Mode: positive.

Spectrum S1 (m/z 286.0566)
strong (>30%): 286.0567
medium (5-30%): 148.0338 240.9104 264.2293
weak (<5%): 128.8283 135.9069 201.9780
Reads as inorganic or metal-containing ion. Retention time: 5.5 min.

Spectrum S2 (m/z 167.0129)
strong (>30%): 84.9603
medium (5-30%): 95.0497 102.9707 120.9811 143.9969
Reads as inorganic or metal-containing ion. Retention time: 5.5 min.

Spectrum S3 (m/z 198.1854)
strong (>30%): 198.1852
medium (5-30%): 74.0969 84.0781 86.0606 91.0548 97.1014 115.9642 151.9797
Tentatively N-Octyl-2-pyrrolidone, CCCCCCCCN1CCCC1=O (C12H23NO, [M+H]+). Retention time: 5.5 min.
Possible structures for C12H23NO [M+H]+ (probability): N-Octyl-2-pyrrolidone, CCCCCCCCN1CCCC1=O: 0.65; N-octylbut-2-enamide, CC=CC(=O)NCCCCCCCC: 0.04; not listed: 0.31
Annotated peaks: 198.1852 = C12H24NO+ (precursor); 97.1014 = C7H13+ (loss of C5H11NO); 91.0548 = C7H7+ (loss of C5H17NO); 86.0606 = C4H8NO+ (loss of C8H16); 74.0969 = C4H12N+ (loss of C8H12O)

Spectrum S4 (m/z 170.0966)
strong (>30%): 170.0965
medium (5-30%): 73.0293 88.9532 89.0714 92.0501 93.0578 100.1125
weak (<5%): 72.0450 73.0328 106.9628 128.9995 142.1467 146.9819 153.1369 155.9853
Composition C12H12N+; not identified further. Retention time: 5.7 min.

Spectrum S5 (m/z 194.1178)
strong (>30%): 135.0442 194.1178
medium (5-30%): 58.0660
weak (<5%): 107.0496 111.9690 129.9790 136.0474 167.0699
Composition C11H16NO2+; not identified further. This scan alone may not settle the call. Retention time: 5.8 min.
Possible structures for C11H16NO2 [M]+ (probability): (4-carboxyphenyl)methyl-trimethylazanium, C[N+](C)(C)Cc1ccc(C(=O)O)cc1: 0.47; not listed: 0.53
Annotated peaks: 194.1178 = C11H16NO2+ (precursor); 135.0442 = C8H7O2+ (loss of C3H9N); 107.0496 = C7H7O+ (loss of C4H9NO); 58.0660 = C3H8N+ (loss of C8H8O2)

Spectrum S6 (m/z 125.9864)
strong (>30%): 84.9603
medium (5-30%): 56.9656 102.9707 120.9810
Likely calcium adduct ion: CaC3H4NO2+. Retention time: 5.8 min.

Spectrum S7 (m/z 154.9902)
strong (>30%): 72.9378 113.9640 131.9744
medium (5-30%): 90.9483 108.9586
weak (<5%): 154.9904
Reads as inorganic or metal-containing ion. Retention time: 5.9 min.

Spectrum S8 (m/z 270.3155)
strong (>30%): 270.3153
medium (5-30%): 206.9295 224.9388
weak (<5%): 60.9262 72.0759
Composition C18H40N+; not identified further. Retention time: 6.0 min.

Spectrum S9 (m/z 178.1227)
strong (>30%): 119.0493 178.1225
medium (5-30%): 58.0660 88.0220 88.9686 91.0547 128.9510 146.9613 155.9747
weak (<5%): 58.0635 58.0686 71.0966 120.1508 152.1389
Tentative composition C11H16NO+. Retention time: 6.0 min.
Possible structures for C11H16NO [M]+ (probability): (2-formylphenyl)methyl-trimethylazanium, C[N+](C)(C)Cc1ccccc1C=O: 0.12; (3-formylphenyl)methyl-trimethylazanium, C[N+](C)(C)Cc1cccc(C=O)c1: 0.06; trimethyl(phenacyl)azanium, C[N+](C)(C)CC(=O)c1ccccc1: 0.05; not listed: 0.77
Annotated peaks: 178.1225 = C11H16NO+ (precursor); 119.0493 = C8H7O+ (loss of C3H9N); 91.0547 = C7H7+ (loss of C4H9NO); 58.0660 = C3H8N+ (loss of C8H8O)

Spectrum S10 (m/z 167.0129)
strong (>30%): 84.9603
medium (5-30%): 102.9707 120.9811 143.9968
Reads as inorganic or metal-containing ion. Retention time: 6.0 min.

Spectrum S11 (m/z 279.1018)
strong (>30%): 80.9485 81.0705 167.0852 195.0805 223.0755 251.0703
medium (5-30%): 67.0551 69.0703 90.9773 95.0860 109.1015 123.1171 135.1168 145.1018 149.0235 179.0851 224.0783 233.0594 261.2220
C18H15O3+; most likely C18H14O3 as [M+H]+. No structure assigned. Retention time: 6.3 min.
Possible structures for C18H14O3 [M+H]+ (probability): 2-ethoxy-3-phenylnaphthalene-1,4-dione, CCOC1=C(c2ccccc2)C(=O)c2ccccc2C1=O: 0.35; 2-ethoxy-6-phenylnaphthalene-1,4-dione, CCOC1=CC(=O)c2cc(-c3ccccc3)ccc2C1=O: 0.05; not listed: 0.60
Annotated peaks: 251.0703 = C16H11O3+ (loss of C2H4); 223.0755 = C15H11O2+ (loss of C3H4O); 195.0805 = C14H11O+ (loss of C4H4O2); 179.0851 = C14H11+ (loss of C4H4O3); 167.0852 = C13H11+ (loss of C5H4O3); 149.0235 = C8H5O3+ (loss of C10H10); 81.0705 = C6H9+ (loss of C12H6O3); 67.0551 = C5H7+

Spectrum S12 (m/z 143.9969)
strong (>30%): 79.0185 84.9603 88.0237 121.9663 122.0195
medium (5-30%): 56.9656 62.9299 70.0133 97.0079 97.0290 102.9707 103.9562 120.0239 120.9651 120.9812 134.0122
Small ions: 97.0290 C5H5O2+, 79.0185 C5H3O+. No formula scored well. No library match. Retention time: 6.3 min.

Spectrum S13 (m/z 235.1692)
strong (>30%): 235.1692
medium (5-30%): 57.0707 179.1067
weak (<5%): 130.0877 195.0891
C15H23O2+; most likely C15H22O2 as [M+H]+. No structure assigned. Retention time: 6.3 min.
Possible structures for C15H22O2 [M+H]+ (probability): 3,5-Ditert-butyl-4-hydroxybenzaldehyde, CC(C)(C)c1cc(C=O)cc(C(C)(C)C)c1O: 0.34; 3,5-Di-tert-butylsalicylaldehyde, CC(C)(C)c1cc(C=O)c(O)c(C(C)(C)C)c1: 0.09; not listed: 0.57
Annotated peaks: 235.1692 = C15H23O2+ (precursor); 179.1067 = C11H15O2+ (loss of C4H8); 57.0707 = C4H9+ (loss of C11H14O2)

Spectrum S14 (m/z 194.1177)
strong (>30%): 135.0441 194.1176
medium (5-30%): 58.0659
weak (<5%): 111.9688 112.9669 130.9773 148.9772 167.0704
Composition C11H16NO2+; not identified further. This scan alone may not settle the call. Retention time: 6.3 min.
Possible structures for C11H16NO2 [M]+ (probability): (4-carboxyphenyl)methyl-trimethylazanium, C[N+](C)(C)Cc1ccc(C(=O)O)cc1: 0.47; not listed: 0.53
Annotated peaks: 194.1176 = C11H16NO2+ (precursor); 135.0441 = C8H7O2+ (loss of C3H9N); 58.0659 = C3H8N+ (loss of C8H8O2)

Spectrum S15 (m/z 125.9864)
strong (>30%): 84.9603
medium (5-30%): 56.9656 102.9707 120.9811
Likely calcium adduct ion: CaC3H4NO2+. Retention time: 6.4 min.

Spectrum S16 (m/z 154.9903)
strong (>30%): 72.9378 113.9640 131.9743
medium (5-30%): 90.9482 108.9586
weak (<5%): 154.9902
Reads as inorganic or metal-containing ion. Retention time: 6.5 min.

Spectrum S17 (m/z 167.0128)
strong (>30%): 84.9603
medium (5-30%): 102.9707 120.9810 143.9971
Reads as inorganic or metal-containing ion. Retention time: 6.5 min.

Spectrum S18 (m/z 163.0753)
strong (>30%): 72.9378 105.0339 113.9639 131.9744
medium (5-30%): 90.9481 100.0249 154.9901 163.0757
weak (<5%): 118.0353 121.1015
Composition C10H11O2+; not identified further. Much of the strong signal is not assigned to this ion. Retention time: 6.5 min.

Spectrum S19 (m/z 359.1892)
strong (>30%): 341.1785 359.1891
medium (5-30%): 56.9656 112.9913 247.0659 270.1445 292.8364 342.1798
Mass differences fit H2O to 341.1785. Tentative formulas, best first: C18H31O5S+ 0.09. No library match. Retention time: 6.6 min.

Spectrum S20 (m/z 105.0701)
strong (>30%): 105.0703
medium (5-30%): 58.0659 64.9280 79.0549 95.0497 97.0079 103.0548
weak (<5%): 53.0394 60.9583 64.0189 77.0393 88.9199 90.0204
Composition C8H9+; not identified further. Retention time: 6.6 min.

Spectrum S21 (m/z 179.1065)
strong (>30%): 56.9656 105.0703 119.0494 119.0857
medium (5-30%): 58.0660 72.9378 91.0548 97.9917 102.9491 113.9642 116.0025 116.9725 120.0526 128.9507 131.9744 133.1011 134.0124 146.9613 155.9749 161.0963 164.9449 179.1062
C11H15O2+; most likely C11H14O2 as [M+H]+. No structure assigned. Retention time: 6.6 min.
Possible structures for C11H14O2 [M+H]+ (probability): 3-(4-ethylphenyl)propanoic Acid, CCc1ccc(CCC(=O)O)cc1: 0.06; 2-Phenylpropyl Acetate, CC(=O)OCC(C)c1ccccc1: 0.05; not listed: 0.89
Annotated peaks: 179.1062 = C11H15O2+ (precursor); 161.0963 = C11H13O+ (loss of H2O); 133.1011 = C10H13+ (loss of CH2O2); 119.0857 = C9H11+ (loss of C2H4O2); 119.0494 = C8H7O+ (loss of C3H8O); 105.0703 = C8H9+ (loss of C3H6O2); 91.0548 = C7H7+ (loss of C4H8O2)

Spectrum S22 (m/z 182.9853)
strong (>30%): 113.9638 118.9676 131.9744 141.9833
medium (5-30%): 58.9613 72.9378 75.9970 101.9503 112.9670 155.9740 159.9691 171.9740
Reads as inorganic or metal-containing ion. Retention time: 6.6 min.

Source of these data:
Organism: Rattus norvegicus
Mass spectrometer: Q Exactive
Treatment: control diet
Strain: Sprague Dawley
Sleep: sleep deprivation
Time: time point 4
Method: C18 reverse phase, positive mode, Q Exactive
Latitude and longitude as deposited: 42.06 N, 87.67 W
Material: blood plasma
Extract: methanol-water methanol-water (4:1)
Study: ONR Primary - Stool and Plasma
